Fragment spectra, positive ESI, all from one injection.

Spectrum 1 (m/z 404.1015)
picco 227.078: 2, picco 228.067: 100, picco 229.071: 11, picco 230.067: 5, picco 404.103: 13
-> Neutral losses: C6H8O6 to 228.067. Tentative formulas, best first: C16H22NO9S+ 0.50. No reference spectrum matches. RT 148 s.

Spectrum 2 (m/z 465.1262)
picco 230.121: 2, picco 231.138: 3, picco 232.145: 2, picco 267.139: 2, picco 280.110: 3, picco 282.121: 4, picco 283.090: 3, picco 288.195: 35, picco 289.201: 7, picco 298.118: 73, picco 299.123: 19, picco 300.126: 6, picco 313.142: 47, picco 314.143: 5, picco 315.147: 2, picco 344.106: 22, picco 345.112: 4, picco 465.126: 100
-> Tentative formulas, best first: C20H25N4O5S2+ 0.13. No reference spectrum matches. RT 136 s.

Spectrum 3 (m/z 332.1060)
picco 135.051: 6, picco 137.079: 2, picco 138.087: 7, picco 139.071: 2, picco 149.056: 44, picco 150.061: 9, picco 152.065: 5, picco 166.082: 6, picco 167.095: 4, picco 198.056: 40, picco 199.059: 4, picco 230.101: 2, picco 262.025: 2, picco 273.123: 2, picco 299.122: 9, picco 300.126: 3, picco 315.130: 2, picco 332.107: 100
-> Tentative composition C16H18N3O3S+. This scan alone may not settle the call. RT 140 s.

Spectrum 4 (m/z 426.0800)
picco 121.089: 11, picco 150.088: 7 <C4H12N3O3+>, picco 151.096: 8, picco 165.069: 11, picco 182.060: 39, picco 183.060: 8, picco 233.151: 6, picco 251.143: 7, picco 252.145: 6, picco 253.107: 6 <C13H17O5+>, picco 256.115: 6, picco 313.147: 15, picco 316.926: 6, picco 346.122: 81 <C17H20N3O3S+ (SO3 lost)>, picco 347.123: 21, picco 352.904: 6, picco 364.122: 7, picco 426.079: 100 <precursor>
-> C17H20N3O6S2+; most likely C17H19N3O6S2 as [M+H]+. No structure assigned. This scan alone may not settle the call. RT 151 s.

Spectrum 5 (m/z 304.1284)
picco 83.052: 2, picco 129.061: 14, picco 130.061: 100 <C4H8N3O2+>, picco 147.073: 25, picco 148.075: 4, picco 157.052: 3, picco 158.057: 13, picco 175.085: 6 <C10H11N2O+>, picco 196.069: 3, picco 202.101: 3, picco 203.025: 2, picco 241.092: 12, picco 258.119: 3, picco 280.265: 2, picco 286.111: 2, picco 286.130: 3, picco 287.102: 3, picco 304.128: 22 <precursor>
-> Tentatively indol-3-ylacetylglutamine, NC(=O)CCC(NC(=O)Cc1c[nH]c2ccccc12)C(=O)O (C15H17N3O4, [M+H]+). RT 142 s.
Candidates for C15H17N3O4 [M+H]+, with the chance of each: 68% indol-3-ylacetylglutamine, NC(=O)CCC(NC(=O)Cc1c[nH]c2ccccc12)C(=O)O | 32% not listed

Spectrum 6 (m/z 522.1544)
picco 137.079: 1, picco 149.065: 1, picco 166.084: 4 <C9H12NO2+>, picco 180.043: 1, picco 198.055: 7, picco 199.056: 1, picco 312.130: 1, picco 313.140: 1, picco 328.114: 2, picco 343.127: 1, picco 344.110: 1, picco 346.122: 17, picco 347.122: 3, picco 374.090: 10 <C15H20NO8S+>, picco 375.089: 1 <C19H19O6S+>, picco 489.172: 2, picco 520.139: 2, picco 522.154: 100 <precursor>
-> C23H28N3O9S+; most likely C23H27N3O9S as [M+H]+. No structure assigned. RT 150 s.

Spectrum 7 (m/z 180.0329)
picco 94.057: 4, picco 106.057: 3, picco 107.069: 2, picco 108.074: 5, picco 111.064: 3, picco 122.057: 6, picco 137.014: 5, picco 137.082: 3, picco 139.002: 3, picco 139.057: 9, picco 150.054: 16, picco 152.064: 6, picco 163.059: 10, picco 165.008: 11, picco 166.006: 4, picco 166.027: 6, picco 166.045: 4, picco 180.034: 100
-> No formula scored well. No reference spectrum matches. RT 155 s.

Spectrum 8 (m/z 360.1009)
picco 121.086: 3, picco 149.067: 24, picco 150.054: 3 <C8H8NO2+>, picco 150.070: 6, picco 152.068: 7, picco 167.090: 11, picco 179.027: 4 <C8H7N2OS+ from *Sc1nc2ccc(OC)cc2[nH]1>, picco 180.008: 4, picco 181.070: 4, picco 184.097: 7 <C9H14NO3+>, picco 196.040: 5, picco 212.037: 16 <C9H10NO3S+ from *SCc1ncc(C(=O)O)c(OC)c1C>, picco 213.041: 6, picco 214.052: 27 <C9H12NO3S+ from *SCc1ncc(C(=O)O)c(OC)c1C>, picco 215.055: 3, picco 326.107: 3, picco 327.122: 18, picco 360.101: 100 <precursor>
-> [M+H]+ of C17H17N3O4S, probably Omeprazole sulfide 5-carboxylic acid, COc1ccc2nc(SCc3ncc(C(=O)O)c(OC)c3C)[nH]c2c1. RT 155 s.
Candidates for C17H17N3O4S [M+H]+, with the chance of each: 79% Omeprazole sulfide 5-carboxylic acid, COc1ccc2nc(SCc3ncc(C(=O)O)c(OC)c3C)[nH]c2c1 | 21% not listed

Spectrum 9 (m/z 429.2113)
picco 113.018: 2, picco 141.014: 3, picco 159.027: 3, picco 177.126: 19 <C12H17O+>, picco 178.128: 2, picco 199.141: 2, picco 205.152: 2, picco 217.155: 9, picco 219.173: 2, picco 235.168: 100 <C15H23O2+>, picco 236.171: 14, picco 253.138: 2, picco 253.178: 15 <C15H25O3+>, picco 329.121: 6 <C15H21O8+>, picco 411.200: 10 <C21H31O8+ (H2O lost)>
-> Tentative composition C21H33O9+. RT 157 s.

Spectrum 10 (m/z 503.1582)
picco 244.174: 7, picco 249.065: 10, picco 274.067: 6, picco 274.123: 6 <C19H16NO+>, picco 275.129: 48, picco 280.037: 5 <C13H11ClNO4+>, picco 282.094: 5 <C13H16NO6+>, picco 298.100: 16 <C18H17ClNO+>, picco 300.094: 6, picco 310.100: 18 <C19H17ClNO+>, picco 324.169: 7, picco 327.124: 74 <C19H20ClN2O+>, picco 328.124: 23, picco 329.120: 24, picco 330.127: 15, picco 332.151: 6, picco 500.221: 5, picco 503.157: 100
-> C25H28ClN2O7+; most likely C25H27ClN2O7 as [M+H]+. No structure assigned. RT 152 s.
Candidates for C25H27ClN2O7 [M+H]+, with the chance of each: 53% O=C(O)C1OC(Oc2cnc3c(c2)CCc2cc(Cl)ccc2C3=C2CCNCC2)C(O)C(O)C1O | 47% not listed

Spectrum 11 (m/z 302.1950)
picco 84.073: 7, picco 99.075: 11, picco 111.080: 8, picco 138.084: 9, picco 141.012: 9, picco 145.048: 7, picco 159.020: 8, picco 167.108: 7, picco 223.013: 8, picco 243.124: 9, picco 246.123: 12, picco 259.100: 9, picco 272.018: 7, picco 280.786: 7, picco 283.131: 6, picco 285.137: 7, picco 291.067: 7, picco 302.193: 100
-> Tentative composition C15H28NO5+. This scan alone may not settle the call. RT 148 s.

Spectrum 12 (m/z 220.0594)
picco 97.019: 2, picco 119.081: 2, picco 121.100: 2, picco 122.089: 2, picco 146.057: 5, picco 151.098: 2, picco 165.010: 2, picco 167.035: 2 <C8H7O4+ (C3H3N lost)>, picco 173.044: 2, picco 173.102: 2, picco 174.051: 11, picco 190.987: 3, picco 192.064: 25 <C10H10NO3+ (CO lost)>, picco 193.069: 3, picco 200.045: 2, picco 207.057: 3, picco 209.009: 2, picco 220.059: 100 <precursor>
-> Tentative composition C11H10NO4+. RT 142 s.
Candidates for C11H9NO4 [M+H]+, with the chance of each: 21% 4-hydroxy-8-methoxyquinoline-2-carboxylic acid, COc1cccc2c(O)cc(C(=O)O)nc12 | 79% not listed

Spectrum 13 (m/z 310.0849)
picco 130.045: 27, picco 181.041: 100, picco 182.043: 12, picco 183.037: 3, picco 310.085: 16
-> Neutral losses: C5H7NO3 to 181.041. Tentative formulas, best first: C13H16N3O4S+ 0.73. The first would be C13H15N3O4S as [M+H]+. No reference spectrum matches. RT 138 s.

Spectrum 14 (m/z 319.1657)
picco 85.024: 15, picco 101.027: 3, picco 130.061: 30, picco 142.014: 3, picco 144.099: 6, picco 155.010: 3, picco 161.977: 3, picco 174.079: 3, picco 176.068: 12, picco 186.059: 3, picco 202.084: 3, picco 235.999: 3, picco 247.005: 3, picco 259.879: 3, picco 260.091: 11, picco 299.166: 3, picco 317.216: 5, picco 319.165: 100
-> Tentative composition C17H23N2O4+. RT 150 s.

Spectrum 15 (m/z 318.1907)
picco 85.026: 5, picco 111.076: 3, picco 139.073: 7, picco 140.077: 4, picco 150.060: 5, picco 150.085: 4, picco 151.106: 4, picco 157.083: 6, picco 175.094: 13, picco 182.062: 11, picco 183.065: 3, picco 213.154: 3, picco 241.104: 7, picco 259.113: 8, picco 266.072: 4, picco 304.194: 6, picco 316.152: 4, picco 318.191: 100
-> Tentative composition C15H28NO6+. This scan alone may not settle the call. RT 139 s.

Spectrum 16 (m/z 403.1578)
picco 177.125: 3, picco 182.010: 2, picco 199.020: 3, picco 227.125: 100 <C10H20NaO4+>, picco 228.124: 10, picco 229.122: 2, picco 267.127: 3, picco 333.156: 2, picco 401.093: 2, picco 403.157: 67 <precursor>
-> Tentative composition C16H28NaO10+. Another ion of the same compound would help confirm this. RT 157 s.

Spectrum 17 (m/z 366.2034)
picco 86.090: 27, picco 89.054: 14, picco 130.057: 15, picco 151.109: 14 <C5H15N2O3+>, picco 166.088: 26, picco 173.125: 27, picco 188.086: 15, picco 189.085: 14 <C7H13N2O4+>, picco 201.121: 73 <C9H17N2O3+>, picco 207.109: 26, picco 253.059: 15, picco 253.119: 100, picco 254.126: 20 <C15H16N3O+>, picco 262.871: 18, picco 288.198: 14, picco 306.102: 16, picco 344.967: 17, picco 366.205: 55
-> Tentatively Leu-Ser-Phe, CC(C)CC(N)C(=O)NC(CO)C(=O)NC(Cc1ccccc1)C(=O)O or a related isomer (C18H27N3O5, [M+H]+). This scan alone may not settle the call. RT 147 s.
Candidates for C18H27N3O5 [M+H]+, with the chance of each: 29% Leu-Ser-Phe, CC(C)CC(N)C(=O)NC(CO)C(=O)NC(Cc1ccccc1)C(=O)O | 9% Ile-Ser-Phe, CCC(C)C(N)C(=O)NC(CO)C(=O)NC(Cc1ccccc1)C(=O)O | 62% not listed

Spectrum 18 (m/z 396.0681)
picco 120.076: 4 <C3H10N3O2+>, picco 135.046: 3, picco 150.090: 6 <C9H12NO+>, picco 151.091: 2, picco 165.090: 2, picco 166.027: 4, picco 182.062: 34 <C9H12NOS+>, picco 183.062: 4, picco 184.052: 2, picco 215.012: 2, picco 220.030: 2, picco 223.067: 2, picco 283.139: 2, picco 316.110: 77 <C16H18N3O2S+ (SO3 lost)>, picco 317.113: 11, picco 318.102: 3, picco 337.103: 14, picco 396.068: 100 <precursor>
-> C16H18N3O5S2+; most likely C16H17N3O5S2 as [M+H]+. No structure assigned. RT 151 s.
Candidates for C16H17N3O5S2 [M+H]+, with the chance of each: 18% COc1c(C)cnc(CSc2nc3ccc(OS(=O)(=O)O)cc3[nH]2)c1C (in silico) | 82% not listed

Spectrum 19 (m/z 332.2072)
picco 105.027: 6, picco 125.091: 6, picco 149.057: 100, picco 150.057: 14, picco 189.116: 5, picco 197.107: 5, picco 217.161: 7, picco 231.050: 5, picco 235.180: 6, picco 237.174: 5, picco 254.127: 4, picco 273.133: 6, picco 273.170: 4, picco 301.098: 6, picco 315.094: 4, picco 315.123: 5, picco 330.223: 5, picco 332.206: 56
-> Tentative composition C16H30NO6+. This scan alone may not settle the call. Much of the strong signal is not assigned to this ion. RT 152 s.

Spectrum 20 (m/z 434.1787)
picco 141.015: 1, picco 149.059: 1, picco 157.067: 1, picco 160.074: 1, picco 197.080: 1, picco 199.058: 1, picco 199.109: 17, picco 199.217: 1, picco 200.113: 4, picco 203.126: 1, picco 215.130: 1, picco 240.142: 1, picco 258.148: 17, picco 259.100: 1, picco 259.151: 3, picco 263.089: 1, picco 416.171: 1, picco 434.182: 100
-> Neutral losses: C6H8O6 to 258.148. No formula scored well. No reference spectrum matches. RT 142 s.

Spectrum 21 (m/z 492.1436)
picco 135.052: 1, picco 150.088: 2, picco 151.097: 2, picco 182.060: 15, picco 183.063: 3, picco 283.129: 4, picco 284.104: 1, picco 311.082: 1, picco 316.111: 54, picco 317.115: 12, picco 318.103: 3 <C19H16N3S+>, picco 459.164: 2, picco 492.143: 100 <precursor>
-> Tentative composition C22H26N3O8S+. RT 138 s.
Candidates for C22H25N3O8S [M+H]+, with the chance of each: 17% COc1c(C)cnc(CSc2nc3ccc(OC4OC(C(=O)O)C(O)C(O)C4O)cc3[nH]2)c1C (in silico) | 83% not listed

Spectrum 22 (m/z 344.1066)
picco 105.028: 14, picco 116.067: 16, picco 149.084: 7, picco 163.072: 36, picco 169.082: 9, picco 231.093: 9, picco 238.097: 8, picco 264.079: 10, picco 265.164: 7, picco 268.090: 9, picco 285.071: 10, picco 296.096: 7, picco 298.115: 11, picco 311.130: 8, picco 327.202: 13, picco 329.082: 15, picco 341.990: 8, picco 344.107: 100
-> Tentative formulas, best first: C17H18N3O3S+ 0.36. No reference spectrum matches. RT 137 s.

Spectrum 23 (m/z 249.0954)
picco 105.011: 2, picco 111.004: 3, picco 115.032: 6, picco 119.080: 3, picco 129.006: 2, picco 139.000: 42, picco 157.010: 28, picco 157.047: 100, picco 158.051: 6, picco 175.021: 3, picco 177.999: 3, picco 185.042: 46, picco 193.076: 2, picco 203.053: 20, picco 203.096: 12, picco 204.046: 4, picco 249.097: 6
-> The ion is C10H17O7+. This scan alone may not settle the call. Much of the strong signal is not assigned to this ion. RT 156 s.

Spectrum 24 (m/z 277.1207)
picco 84.074: 12, picco 120.075: 11, picco 126.091: 22 <C7H12NO+>, picco 130.081: 57, picco 131.105: 11 <C7H15O2+>, picco 144.094: 18, picco 154.069: 10 <C8H12NS+>, picco 154.083: 15, picco 159.075: 9 <C6H11N2O3+>, picco 171.108: 9, picco 172.094: 100 <C8H14NO3+>, picco 199.103: 28, picco 239.951: 10, picco 241.102: 16 <C11H17N2O2S+ (2 H2O lost)>, picco 259.107: 94 <C11H19N2O3S+ (H2O lost)>, picco 260.116: 39, picco 268.099: 13, picco 277.121: 34 <precursor>
-> Tentative composition C11H21N2O4S+. RT 137 s.

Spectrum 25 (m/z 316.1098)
picco 105.026: 4, picco 120.075: 5 <C3H10N3O2+>, picco 130.060: 3, picco 132.098: 4, picco 136.070: 3, picco 149.057: 100, picco 150.060: 18, picco 150.089: 17 <C9H12NO+>, picco 151.095: 4, picco 182.061: 38, picco 183.065: 6, picco 188.077: 4, picco 201.054: 4, picco 213.001: 3, picco 283.136: 5, picco 297.088: 4, picco 314.145: 6, picco 316.112: 61 <precursor>
-> C16H18N3O2S+; most likely C16H17N3O2S as [M+H]+. No structure assigned. Class: Benzimidazoles. This scan alone may not settle the call. RT 154 s.
Candidates for C16H17N3O2S [M+H]+, with the chance of each: 30% Omeprazole 4-desmethylthioether, COc1ccc2nc(SCc3[nH]cc(C)c(=O)c3C)[nH]c2c1 | 70% not listed

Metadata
Source: Homo sapiens
Mass spectrometer: maXis
Clinical group: healthy
Material: urine
Title: DrugMetabolism
Keywords: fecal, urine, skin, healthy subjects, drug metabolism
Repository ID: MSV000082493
